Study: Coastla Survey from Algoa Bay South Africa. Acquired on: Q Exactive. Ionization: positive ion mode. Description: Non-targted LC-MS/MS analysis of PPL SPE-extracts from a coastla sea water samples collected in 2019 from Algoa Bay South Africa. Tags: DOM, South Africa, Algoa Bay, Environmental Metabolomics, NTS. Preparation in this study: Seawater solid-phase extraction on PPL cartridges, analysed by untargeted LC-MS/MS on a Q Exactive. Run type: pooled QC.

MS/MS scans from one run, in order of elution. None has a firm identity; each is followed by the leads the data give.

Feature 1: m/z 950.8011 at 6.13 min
strong (>30%): 81.071 [C6H9+] 93.070 [C7H9+] 95.086 [C7H11+] 105.070 [C8H9+] 107.086 [C8H11+] 109.102 [C8H13+] 121.101 [C9H13+] 599.504 879.740
medium (5-30%): 79.055 [C6H7+] 83.086 [C6H11+] 91.055 [C7H7+] 97.102 [C7H13+] 119.086 [C9H11+] 123.117 [C9H15+] 133.102 [C10H13+] 135.117 [C10H15+] 145.102 [C11H13+] 147.117 [C11H15+] 149.133 [C11H17+] 175.148 [C13H19+] 245.227 [C18H29+] 261.221 [C18H29O+] 263.237 [C18H31O+] 337.273 [C21H37O3+] 597.487 601.515 617.512
Call: Best ion formula, uncertain: C57H108NO9+.

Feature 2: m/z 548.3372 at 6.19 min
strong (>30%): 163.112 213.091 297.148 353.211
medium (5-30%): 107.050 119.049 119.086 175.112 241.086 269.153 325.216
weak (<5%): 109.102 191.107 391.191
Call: Formula candidates: C34H46NO5+, score 0.76. Assuming C34H46NO5+: assigned ions: 353.211 C23H29O3+, 325.216 C22H29O2+, 297.148 C19H21O3+, 269.153 C18H21O2+, 241.086 C15H13O3+, 213.091 C14H13O2+, 175.112 C12H15O+, 163.112 C11H15O+, 119.086 C9H11+, 119.049 C8H7O+, 107.050 C7H7O+.

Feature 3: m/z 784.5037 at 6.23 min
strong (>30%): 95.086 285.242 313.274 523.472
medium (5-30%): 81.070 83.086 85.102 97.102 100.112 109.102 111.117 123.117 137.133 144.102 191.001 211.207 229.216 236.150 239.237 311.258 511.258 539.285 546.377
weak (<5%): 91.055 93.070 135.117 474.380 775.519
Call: By mass alone: 144.102 C7H14NO2+, 137.133 C10H17+, 123.117 C9H15+, 111.117 C8H15+, 109.102 C8H13+, 100.112 C6H14N+, 97.102 C7H13+, 95.086 C7H11+, 85.102 C6H13+, 83.086 C6H11+, 81.070 C6H9+.

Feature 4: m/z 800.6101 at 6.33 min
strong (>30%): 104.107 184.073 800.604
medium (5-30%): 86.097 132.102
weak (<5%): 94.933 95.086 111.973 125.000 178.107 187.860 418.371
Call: By mass alone: 132.102 C6H14NO2+, 104.107 C5H14NO+, 86.097 C5H12N+.

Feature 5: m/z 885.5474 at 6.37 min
strong (>30%): 547.234 [C33H31N4O4+] 607.255 [C35H35N4O6+]
medium (5-30%): 473.196 519.237 579.257 606.244 857.560 [C54H73N4O5+ loss of CO] 885.550 [C55H73N4O6+ precursor]
weak (<5%): 83.086 304.245 334.235 473.521 475.213 870.146
Call: Tentatively Pheophytin-b, C=Cc1c(C)c2cc3nc(c4c5[nH]c(cc6nc(cc1[nH]2)C(C=O)=C6CC)c(C)c5C(=O)C4C(=O)OC)C(CCC(=O)OCC=C(C)CCCC(C)CCCC(C)CCCC(C)C)C3C or a related isomer (C55H72N4O6, [M+H]+). Class: Tetrapyrroles and derivatives.
Structure candidates for C55H72N4O6 [M+H]+, most likely first: 66% Pheophytin-b, C=Cc1c(C)c2cc3nc(c4c5[nH]c(cc6nc(cc1[nH]2)C(C=O)=C6CC)c(C)c5C(=O)C4C(=O)OC)C(CCC(=O)OCC=C(C)CCCC(C)CCCC(C)CCCC(C)C)C3C; 34% something else

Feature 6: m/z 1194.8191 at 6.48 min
strong (>30%): 163.112 [C11H15O+] 219.174 [C15H23O+ from *Cc1cc(C(C)(C)C)c(O)c(C(C)(C)C)c1] 563.228
medium (5-30%): 83.050 [C5H7O+] 107.050 [C7H7O+ hydroxybenzyl] 149.060 [C9H9O2+] 203.143 [C14H19O+] 205.122 [C13H17O2+] 259.170 [C17H23O2+] 415.175 [C23H27O7+] 619.292 675.352 [C40H51O9+] 729.288 731.416 [C44H59O9+]
weak (<5%): 159.080 202.165 219.196 [C12H27O3+] 241.848 260.172 261.185 585.856 671.539 785.350 787.469 997.865 1158.938
Call: [M+NH4]+ of C73H108O12, probably Antioxidant 1010, CC(C)(C)c1cc(CCC(=O)OCC(COC(=O)CCc2cc(C(C)(C)C)c(O)c(C(C)(C)C)c2)(COC(=O)CCc2cc(C(C)(C)C)c(O)c(C(C)(C)C)c2)COC(=O)CCc2cc(C(C)(C)C)c(O)c(C(C)(C)C)c2)cc(C(C)(C)C)c1O.
Structure candidates for C73H108O12 [M+NH4]+, most likely first: 85% Antioxidant 1010, CC(C)(C)c1cc(CCC(=O)OCC(COC(=O)CCc2cc(C(C)(C)C)c(O)c(C(C)(C)C)c2)(COC(=O)CCc2cc(C(C)(C)C)c(O)c(C(C)(C)C)c2)COC(=O)CCc2cc(C(C)(C)C)c(O)c(C(C)(C)C)c2)cc(C(C)(C)C)c1O; 15% something else

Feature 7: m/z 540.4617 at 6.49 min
strong (>30%): 76.040 [C2H6NO2+] 298.238 [C17H32NO3+]
medium (5-30%): 81.071 [C6H9+] 83.086 [C6H11+] 89.060 93.070 [C7H9+] 95.086 [C7H11+] 97.065 [C6H9O+] 97.102 [C7H13+] 107.086 [C8H11+] 109.102 [C8H13+] 111.117 [C8H15+] 121.101 [C9H13+] 123.117 [C9H15+] 135.117 [C10H15+] 149.133 [C11H17+] 205.195 [C15H25+] 223.205 [C15H27O+] 237.221 [C16H29O+] 252.232 [C16H30NO+] 256.263 [C16H34NO+] 284.294 312.253 [C18H34NO3+] 316.249 [C17H34NO4+] 330.265 [C18H36NO4+] 522.525
weak (<5%): 219.212 [C16H27+] 301.060
Call: Tentatively CC(C)CCCCCCCCCCCC(=O)OC(CCCCCCCCCC(C)C)CC(=O)NCC(=O)O or a related isomer (C32H61NO5, [M+H]+). Class: Carboxylic acids and derivatives.
Structure candidates for C32H61NO5 [M+H]+, most likely first: 36% CC(C)CCCCCCCCCCCC(=O)OC(CCCCCCCCCC(C)C)CC(=O)NCC(=O)O; 6% 2-(8-pentadecanoyloxypentadecanoylamino)acetic acid, CCCCCCCCCCCCCCC(=O)OC(CCCCCCC)CCCCCCC(=O)NCC(=O)O; 4% CC(C)CCCCCCCCCCC(=O)OC(CCCCCCCCCCC(C)C)CC(=O)NCC(=O)O; 54% something else

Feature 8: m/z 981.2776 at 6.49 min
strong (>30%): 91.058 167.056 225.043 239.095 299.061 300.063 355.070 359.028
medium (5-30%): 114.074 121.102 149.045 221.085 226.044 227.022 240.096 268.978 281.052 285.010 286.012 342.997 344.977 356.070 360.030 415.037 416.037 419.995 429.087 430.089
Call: By mass alone: 149.045 C5H9O5+, 121.102 C9H13+.

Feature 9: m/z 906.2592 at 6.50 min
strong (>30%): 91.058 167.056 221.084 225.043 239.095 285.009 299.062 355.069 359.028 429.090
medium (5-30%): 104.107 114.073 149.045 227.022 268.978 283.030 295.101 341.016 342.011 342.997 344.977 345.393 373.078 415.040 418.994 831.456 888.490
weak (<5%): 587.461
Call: Likely siloxane background ion.

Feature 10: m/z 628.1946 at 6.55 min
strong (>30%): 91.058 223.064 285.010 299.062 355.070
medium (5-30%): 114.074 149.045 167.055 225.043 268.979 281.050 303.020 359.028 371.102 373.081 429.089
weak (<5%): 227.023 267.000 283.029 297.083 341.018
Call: Likely siloxane background ion.

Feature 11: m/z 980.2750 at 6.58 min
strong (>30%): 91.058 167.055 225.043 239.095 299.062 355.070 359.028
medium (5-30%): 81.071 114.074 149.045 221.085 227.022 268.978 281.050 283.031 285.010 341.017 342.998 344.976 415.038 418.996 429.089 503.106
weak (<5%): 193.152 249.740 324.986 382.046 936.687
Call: By mass alone: 149.045 C5H9O5+, 81.071 C6H9+.

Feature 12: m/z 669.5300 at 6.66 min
strong (>30%): 81.071 [C6H9+] 95.086 [C7H11+] 107.086 [C8H11+] 109.102 [C8H13+] 135.117 [C10H15+] 279.233 [C18H31O2+] 337.274 [C21H37O3+] 353.269 [C21H37O4+] 371.278 633.510 [C39H69O6+ loss of 2 H2O]
medium (5-30%): 79.055 [C6H7+] 83.086 [C6H11+] 91.055 [C7H7+] 93.070 [C7H9+] 97.102 [C7H13+] 105.070 [C8H9+] 119.086 [C9H11+] 121.101 [C9H13+] 123.117 [C9H15+] 133.101 [C10H13+] 139.112 [C9H15O+] 147.117 [C11H15+] 163.149 [C12H19+] 261.222 [C18H29O+] 263.237 [C18H31O+] 339.290 [C21H39O3+] 351.253 [C21H35O4+] 615.497 [C39H67O5+ loss of 3 H2O]
Call: Best ion formula, uncertain: C39H73O8+.

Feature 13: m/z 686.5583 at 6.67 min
strong (>30%): 81.071 [C6H9+] 95.086 [C7H11+] 109.102 [C8H13+] 279.232 [C18H31O2+] 337.273 [C21H37O3+] 371.280 [C21H39O5+] 633.509 [C39H69O6+ loss of 2 H2O + NH3]
medium (5-30%): 79.055 [C6H7+] 83.086 [C6H11+] 93.070 [C7H9+] 97.102 [C7H13+] 107.086 [C8H11+] 119.086 [C9H11+] 121.101 [C9H13+] 123.117 [C9H15+] 133.101 [C10H13+] 135.117 [C10H15+] 137.133 [C10H17+] 147.117 [C11H15+] 149.133 [C11H17+] 163.148 [C12H19+] 243.210 261.222 [C18H29O+] 263.237 [C18H31O+] 339.290 [C21H39O3+] 351.253 [C21H35O4+] 353.269 [C21H37O4+] 615.500 [C39H67O5+ loss of H9NO3]
Call: Best ion formula, uncertain: C39H76NO8+.

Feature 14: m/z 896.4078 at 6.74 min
strong (>30%): 155.070 [C8H11O3+]
medium (5-30%): 87.045 [C4H7O2+] 173.081 [C8H13O4+] 241.106 259.118 [C12H19O6+] 345.154 [C16H25O8+]
weak (<5%): 80.005 80.966 81.070 [C6H9+] 83.086 93.070 95.086 105.070 191.093 219.175 277.129 323.984 599.506 713.426
Call: [M+NH4]+ of C40H62O21, probably CC(O)CC(=O)OC(C)CC(=O)OC(C)CC(=O)OC(C)CC(=O)OC(C)CC(=O)OC(C)CC(=O)OC(C)CC(=O)OC(C)CC(=O)OC(C)CC(=O)OC(C)CC(=O)O. Class: Carboxylic acids and derivatives.
Structure candidates for C40H62O21 [M+NH4]+, most likely first: 70% CC(O)CC(=O)OC(C)CC(=O)OC(C)CC(=O)OC(C)CC(=O)OC(C)CC(=O)OC(C)CC(=O)OC(C)CC(=O)OC(C)CC(=O)OC(C)CC(=O)OC(C)CC(=O)O; 30% something else

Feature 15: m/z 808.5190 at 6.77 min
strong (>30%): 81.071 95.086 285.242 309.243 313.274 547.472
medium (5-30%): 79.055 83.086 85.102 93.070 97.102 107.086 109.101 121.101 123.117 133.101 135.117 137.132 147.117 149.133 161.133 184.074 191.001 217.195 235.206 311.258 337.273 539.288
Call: By mass alone: 161.133 C12H17+, 149.133 C11H17+, 147.117 C11H15+, 137.132 C10H17+, 135.117 C10H15+, 133.101 C10H13+, 123.117 C9H15+, 121.101 C9H13+, 109.101 C8H13+, 107.086 C8H11+, 97.102 C7H13+, 95.086 C7H11+, 93.070 C7H9+, 85.102 C6H13+, 83.086 C6H11+, 81.071 C6H9+, 79.055 C6H7+.

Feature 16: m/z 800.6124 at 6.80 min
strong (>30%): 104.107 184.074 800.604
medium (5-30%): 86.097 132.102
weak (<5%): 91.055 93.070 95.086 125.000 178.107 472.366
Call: By mass alone: 132.102 C6H14NO2+, 104.107 C5H14NO+, 86.097 C5H12N+.

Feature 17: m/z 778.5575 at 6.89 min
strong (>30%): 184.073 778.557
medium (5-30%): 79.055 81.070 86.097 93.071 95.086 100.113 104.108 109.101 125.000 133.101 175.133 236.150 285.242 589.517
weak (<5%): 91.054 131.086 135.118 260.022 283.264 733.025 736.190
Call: By mass alone: 133.101 C10H13+, 109.101 C8H13+, 104.108 C5H14NO+, 100.113 C6H14N+, 95.086 C7H11+, 93.071 C7H9+, 86.097 C5H12N+, 81.070 C6H9+, 79.055 C6H7+.

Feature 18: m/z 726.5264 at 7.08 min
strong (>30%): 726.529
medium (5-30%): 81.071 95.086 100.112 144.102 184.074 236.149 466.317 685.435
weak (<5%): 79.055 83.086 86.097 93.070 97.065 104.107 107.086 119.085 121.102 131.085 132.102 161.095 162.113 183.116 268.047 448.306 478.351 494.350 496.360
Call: By mass alone: 162.113 C7H16NO3+, 144.102 C7H14NO2+, 121.102 C9H13+, 119.085 C9H11+, 107.086 C8H11+, 104.107 C5H14NO+, 100.112 C6H14N+, 97.065 C6H9O+, 95.086 C7H11+, 93.070 C7H9+, 86.097 C5H12N+, 83.086 C6H11+, 81.071 C6H9+, 79.055 C6H7+.

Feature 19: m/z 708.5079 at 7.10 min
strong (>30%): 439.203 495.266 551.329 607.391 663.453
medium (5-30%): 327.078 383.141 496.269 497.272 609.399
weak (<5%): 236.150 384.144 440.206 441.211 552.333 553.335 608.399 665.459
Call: Losses from the precursor: C2H7N to 663.453. Formula candidates: C37H76NO7P2+, score 0.36.
